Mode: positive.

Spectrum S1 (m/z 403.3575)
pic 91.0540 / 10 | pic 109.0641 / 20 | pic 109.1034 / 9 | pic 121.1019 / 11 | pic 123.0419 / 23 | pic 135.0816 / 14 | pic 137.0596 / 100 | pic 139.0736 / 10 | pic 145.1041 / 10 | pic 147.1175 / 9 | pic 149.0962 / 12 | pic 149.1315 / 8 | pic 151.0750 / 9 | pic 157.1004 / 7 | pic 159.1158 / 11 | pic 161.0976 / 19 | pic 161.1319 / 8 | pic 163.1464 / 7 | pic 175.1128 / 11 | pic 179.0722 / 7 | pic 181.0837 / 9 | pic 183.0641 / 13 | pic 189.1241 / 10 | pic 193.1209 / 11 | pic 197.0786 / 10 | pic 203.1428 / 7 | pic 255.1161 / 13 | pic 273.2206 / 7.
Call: Ion formula probably C27H47O2+. RT 9.0 min.
Annotated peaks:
91.0540 C7H7+
109.0641 C7H9O+
121.1019 C9H13+
147.1175 C11H15+
149.0962 C10H13O+
149.1315 C11H17+
151.0750 C9H11O2+
157.1004 C12H13+
159.1158 C12H15+
161.1319 C12H17+
193.1209 C12H17O2+
203.1428 C14H19O+
273.2206 C19H29O+
Ranked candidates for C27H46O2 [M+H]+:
25-Hydroxycholesterol, CC(CCCC(C)(C)O)C1CCC2C3CC=C4CC(O)CCC4(C)C3CCC12C: 28%
cholest-5-ene-3beta,24-diol, CC(C)C(O)CCC(C)C1CCC2C3CC=C4CC(O)CCC4(C)C3CCC12C: 11%
delta-Tocopherol, Cc1cc(O)cc2c1OC(C)(CCCC(C)CCCC(C)CCCC(C)C)CC2: 10%
2-methyl-6-phytylhydroquinone, CC(=CCc1cc(O)cc(C)c1O)CCCC(C)CCCC(C)CCCC(C)C: 3%
something else: 48%

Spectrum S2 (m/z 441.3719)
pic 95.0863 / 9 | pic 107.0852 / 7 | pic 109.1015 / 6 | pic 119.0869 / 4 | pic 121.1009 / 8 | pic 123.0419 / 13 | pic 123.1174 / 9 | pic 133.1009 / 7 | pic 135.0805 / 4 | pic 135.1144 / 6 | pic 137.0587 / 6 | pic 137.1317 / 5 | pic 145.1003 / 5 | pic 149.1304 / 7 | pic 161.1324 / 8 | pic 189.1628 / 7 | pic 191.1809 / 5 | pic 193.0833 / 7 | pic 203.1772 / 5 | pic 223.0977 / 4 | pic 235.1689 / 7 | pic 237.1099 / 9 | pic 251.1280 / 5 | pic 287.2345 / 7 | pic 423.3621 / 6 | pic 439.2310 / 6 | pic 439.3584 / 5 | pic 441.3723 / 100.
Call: Ion formula C30H49O2+; adduct and structure open. RT 8.7 min.

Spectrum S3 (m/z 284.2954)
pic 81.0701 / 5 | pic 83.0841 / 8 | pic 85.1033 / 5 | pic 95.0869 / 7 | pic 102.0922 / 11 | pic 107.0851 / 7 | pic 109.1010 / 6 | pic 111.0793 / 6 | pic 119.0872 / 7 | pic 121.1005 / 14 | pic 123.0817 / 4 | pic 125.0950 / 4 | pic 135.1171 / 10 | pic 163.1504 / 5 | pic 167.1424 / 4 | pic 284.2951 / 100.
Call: Ion formula probably C18H38NO+. RT 8.4 min.
Annotated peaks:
81.0701 C6H9+
107.0851 C8H11+
109.1010 C8H13+
111.0793 C7H11O+
121.1005 C9H13+
125.0950 C8H13O+
135.1171 C10H15+
284.2951 precursor

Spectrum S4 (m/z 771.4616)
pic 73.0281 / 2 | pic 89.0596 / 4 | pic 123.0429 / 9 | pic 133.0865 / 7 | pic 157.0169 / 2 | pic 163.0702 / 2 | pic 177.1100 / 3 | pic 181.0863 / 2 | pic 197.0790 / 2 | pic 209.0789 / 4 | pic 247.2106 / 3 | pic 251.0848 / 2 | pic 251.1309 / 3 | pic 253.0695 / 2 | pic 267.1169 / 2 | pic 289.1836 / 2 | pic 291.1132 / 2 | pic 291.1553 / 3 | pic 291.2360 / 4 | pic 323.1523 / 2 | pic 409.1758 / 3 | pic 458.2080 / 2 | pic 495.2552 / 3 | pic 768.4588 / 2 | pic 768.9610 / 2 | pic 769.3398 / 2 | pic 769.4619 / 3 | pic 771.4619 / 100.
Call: Small ions: 133.0865 C6H13O3+, 89.0596 C4H9O2+, 73.0281 C3H5O2+. Commonly read as 133.0865 (polyethylene glycol unit), 89.0596 (polyethylene glycol unit), though other structures fit. Formula: undetermined. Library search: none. RT 6.8 min.

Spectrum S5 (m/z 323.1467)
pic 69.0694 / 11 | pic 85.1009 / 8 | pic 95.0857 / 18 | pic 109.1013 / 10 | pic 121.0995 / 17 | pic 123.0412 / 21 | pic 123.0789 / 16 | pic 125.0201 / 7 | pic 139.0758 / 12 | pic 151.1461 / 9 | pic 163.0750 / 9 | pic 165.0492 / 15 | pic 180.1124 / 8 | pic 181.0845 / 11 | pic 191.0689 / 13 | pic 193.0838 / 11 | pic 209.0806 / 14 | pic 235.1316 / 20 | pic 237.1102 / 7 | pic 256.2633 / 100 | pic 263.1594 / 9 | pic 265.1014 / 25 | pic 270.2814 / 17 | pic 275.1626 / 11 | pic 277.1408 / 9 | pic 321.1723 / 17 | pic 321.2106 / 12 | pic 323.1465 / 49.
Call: Ion formula probably C15H24NaO6+. This spectrum alone may not be enough to confirm it. RT 8.9 min.

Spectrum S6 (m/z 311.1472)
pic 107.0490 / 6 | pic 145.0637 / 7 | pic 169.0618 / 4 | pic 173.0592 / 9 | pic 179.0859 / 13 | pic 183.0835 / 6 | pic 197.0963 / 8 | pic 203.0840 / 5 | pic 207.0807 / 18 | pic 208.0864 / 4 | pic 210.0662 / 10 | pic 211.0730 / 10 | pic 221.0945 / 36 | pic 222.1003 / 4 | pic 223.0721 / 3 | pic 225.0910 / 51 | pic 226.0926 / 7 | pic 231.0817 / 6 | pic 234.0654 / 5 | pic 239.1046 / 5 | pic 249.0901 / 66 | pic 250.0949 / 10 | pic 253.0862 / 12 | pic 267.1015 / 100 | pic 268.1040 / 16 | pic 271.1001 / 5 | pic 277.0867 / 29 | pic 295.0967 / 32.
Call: Reads as calcium adduct ion (CaC14H27N2OS+). RT 3.7 min.

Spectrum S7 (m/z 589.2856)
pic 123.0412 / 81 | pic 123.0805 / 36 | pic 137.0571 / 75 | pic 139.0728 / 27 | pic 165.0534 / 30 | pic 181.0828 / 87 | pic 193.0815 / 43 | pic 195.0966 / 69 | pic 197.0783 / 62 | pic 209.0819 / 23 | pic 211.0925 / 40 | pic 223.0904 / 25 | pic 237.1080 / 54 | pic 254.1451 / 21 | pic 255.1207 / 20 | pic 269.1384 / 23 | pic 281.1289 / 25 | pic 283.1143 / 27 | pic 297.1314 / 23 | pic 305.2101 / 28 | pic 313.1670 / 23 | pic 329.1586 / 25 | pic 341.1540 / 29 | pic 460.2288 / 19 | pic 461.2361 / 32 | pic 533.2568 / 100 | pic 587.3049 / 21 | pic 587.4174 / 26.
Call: Small ions: 123.0805 C8H11O+. Formula: undetermined. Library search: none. RT 8.1 min.

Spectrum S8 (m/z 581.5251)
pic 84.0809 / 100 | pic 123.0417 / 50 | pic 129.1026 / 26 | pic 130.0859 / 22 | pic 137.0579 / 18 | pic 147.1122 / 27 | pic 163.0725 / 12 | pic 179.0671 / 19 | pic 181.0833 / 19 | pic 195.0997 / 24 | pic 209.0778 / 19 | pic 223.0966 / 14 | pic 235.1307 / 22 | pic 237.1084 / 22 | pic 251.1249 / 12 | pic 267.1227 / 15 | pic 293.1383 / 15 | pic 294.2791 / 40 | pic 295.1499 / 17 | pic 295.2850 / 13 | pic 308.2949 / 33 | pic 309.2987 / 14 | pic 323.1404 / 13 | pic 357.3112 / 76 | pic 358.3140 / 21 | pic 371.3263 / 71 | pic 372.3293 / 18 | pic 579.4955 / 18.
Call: Likely formula C35H68N2O4 ([M+H]+, ion C35H69N2O4+). RT 9.6 min.

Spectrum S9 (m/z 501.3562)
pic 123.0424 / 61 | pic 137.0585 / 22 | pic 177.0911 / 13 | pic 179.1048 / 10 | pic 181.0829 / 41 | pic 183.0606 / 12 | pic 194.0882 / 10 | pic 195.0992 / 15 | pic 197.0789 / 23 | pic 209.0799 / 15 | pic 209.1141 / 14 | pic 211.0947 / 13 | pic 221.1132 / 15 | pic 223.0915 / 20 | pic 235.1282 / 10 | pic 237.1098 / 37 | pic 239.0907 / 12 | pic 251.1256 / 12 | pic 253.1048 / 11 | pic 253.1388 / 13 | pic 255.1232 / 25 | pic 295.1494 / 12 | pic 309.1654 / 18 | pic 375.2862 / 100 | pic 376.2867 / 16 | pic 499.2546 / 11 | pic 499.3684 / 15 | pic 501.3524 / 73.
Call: Formula: undetermined. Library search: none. RT 9.3 min.

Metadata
Source: Ceratotherium simum simum
Acquired on: maXis
Preparation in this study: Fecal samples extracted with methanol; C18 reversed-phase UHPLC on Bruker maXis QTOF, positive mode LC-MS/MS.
Material: feces
Extract: methanol
Method: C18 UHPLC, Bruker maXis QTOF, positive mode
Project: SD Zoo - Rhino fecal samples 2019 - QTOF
